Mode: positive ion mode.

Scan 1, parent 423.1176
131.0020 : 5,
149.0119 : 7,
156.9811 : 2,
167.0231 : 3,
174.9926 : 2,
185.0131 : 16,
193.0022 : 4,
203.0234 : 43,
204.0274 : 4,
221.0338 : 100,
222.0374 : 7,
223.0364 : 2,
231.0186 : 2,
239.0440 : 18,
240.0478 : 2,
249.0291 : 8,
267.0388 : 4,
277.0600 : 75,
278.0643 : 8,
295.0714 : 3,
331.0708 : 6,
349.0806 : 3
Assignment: Losses from the precursor: C6H10O4 to 277.0600. Ranked ion formulas (unconfirmed): C18H23N4O4S2+ (score 0.08, explains 100%). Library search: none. Retention 1.5 min.

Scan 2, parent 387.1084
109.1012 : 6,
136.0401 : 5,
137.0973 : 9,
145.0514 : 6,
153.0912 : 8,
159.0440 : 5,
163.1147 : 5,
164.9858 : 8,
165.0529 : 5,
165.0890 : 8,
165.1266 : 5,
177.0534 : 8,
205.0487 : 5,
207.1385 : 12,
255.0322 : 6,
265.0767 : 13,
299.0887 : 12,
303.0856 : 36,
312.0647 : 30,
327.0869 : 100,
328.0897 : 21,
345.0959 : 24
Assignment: Tentative composition C20H19O8+. Retention 3.5 min.
Fragment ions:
- m/z 345.0959 C18H17O7+ loss of C2H2O
- m/z 327.0869 C18H15O6+ loss of C2H4O2
- m/z 312.0647 C17H12O6+•
- m/z 303.0856 C16H15O6+ loss of C4H4O2
- m/z 159.0440 C10H7O2+
- m/z 153.0912 C9H13O2+
- m/z 137.0973 C9H13O+
- m/z 109.1012 C8H13+

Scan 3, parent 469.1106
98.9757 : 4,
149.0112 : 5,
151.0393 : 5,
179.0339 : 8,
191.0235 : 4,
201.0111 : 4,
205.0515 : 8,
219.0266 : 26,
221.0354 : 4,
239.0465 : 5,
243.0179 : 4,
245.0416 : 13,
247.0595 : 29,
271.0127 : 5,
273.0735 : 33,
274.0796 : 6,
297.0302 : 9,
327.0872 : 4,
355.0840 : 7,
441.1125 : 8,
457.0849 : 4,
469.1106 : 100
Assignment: Likely formula C22H22O10 ([M+Na]+, ion C22H22NaO10+). Another ion of the same compound would help confirm this. Retention 4.6 min.
Fragment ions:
- m/z 469.1106 C22H22NaO10+ (precursor)
- m/z 355.0840 C19H15O7+
- m/z 327.0872 C18H15O6+
- m/z 273.0735 C13H14NaO5+
- m/z 245.0416 C11H10NaO5+
- m/z 219.0266 C9H8NaO5+
- m/z 179.0339 C9H7O4+
- m/z 151.0393 C8H7O3+

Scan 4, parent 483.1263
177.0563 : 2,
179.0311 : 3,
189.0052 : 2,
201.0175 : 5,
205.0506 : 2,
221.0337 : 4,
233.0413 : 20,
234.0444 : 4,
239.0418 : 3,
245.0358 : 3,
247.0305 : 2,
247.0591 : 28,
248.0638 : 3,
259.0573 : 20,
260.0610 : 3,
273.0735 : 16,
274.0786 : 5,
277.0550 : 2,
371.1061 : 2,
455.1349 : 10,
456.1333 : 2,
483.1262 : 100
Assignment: Tentative composition C23H24NaO10+. Another ion of the same compound would help confirm this. Retention 5.2 min.
Fragment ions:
- m/z 483.1262 C23H24NaO10+ (precursor)
- m/z 455.1349 C22H24NaO9+ loss of CO
- m/z 273.0735 C13H14NaO5+
- m/z 259.0573 C12H12NaO5+
- m/z 247.0591 C11H12NaO5+
- m/z 239.0418 C7H11O9+
- m/z 233.0413 C10H10NaO5+
- m/z 205.0506 C11H9O4+
- m/z 179.0311 C7H8NaO4+

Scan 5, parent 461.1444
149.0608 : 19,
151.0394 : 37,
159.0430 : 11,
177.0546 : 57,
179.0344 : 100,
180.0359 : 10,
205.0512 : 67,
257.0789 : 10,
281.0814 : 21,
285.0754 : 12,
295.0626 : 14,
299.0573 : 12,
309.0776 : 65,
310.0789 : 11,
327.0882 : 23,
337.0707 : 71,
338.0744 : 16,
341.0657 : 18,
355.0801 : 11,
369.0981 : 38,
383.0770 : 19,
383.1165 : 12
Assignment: Tentative composition C23H25O10+. Retention 5.2 min.
Fragment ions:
- m/z 383.0770 C20H15O8+ loss of C3H10O2
- m/z 369.0981 C20H17O7+ loss of C3H8O3
- m/z 355.0801 C19H15O7+
- m/z 341.0657 C18H13O7+
- m/z 327.0882 C18H15O6+
- m/z 309.0776 C18H13O5+
- m/z 299.0573 C16H11O6+
- m/z 295.0626 C17H11O5+
- m/z 285.0754 C16H13O5+
- m/z 281.0814 C17H13O4+
- m/z 205.0512 C11H9O4+
- m/z 179.0344 C9H7O4+
- m/z 177.0546 C10H9O3+
- m/z 151.0394 C8H7O3+
- m/z 149.0608 C9H9O2+

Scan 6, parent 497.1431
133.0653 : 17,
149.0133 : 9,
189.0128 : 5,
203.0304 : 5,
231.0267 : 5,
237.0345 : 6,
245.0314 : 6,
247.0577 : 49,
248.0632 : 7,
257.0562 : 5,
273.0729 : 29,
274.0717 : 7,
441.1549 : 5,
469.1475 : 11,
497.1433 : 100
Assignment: Tentative composition C24H26NaO10+. Retention 5.5 min.
Fragment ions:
- m/z 497.1433 C24H26NaO10+ (precursor)
- m/z 469.1475 C23H26NaO9+ loss of CO
- m/z 273.0729 C13H14NaO5+
- m/z 247.0577 C11H12NaO5+
- m/z 231.0267 C10H8NaO5+
- m/z 133.0653 C9H9O+

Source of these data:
Source: Malus domestica
Mass spectrometer: maXis
Material: apple cider
Method: maXis Impact HD, C18, positive
Strain: Fuji
Extract: ethanol-water (9:1)
Keywords: apple cider
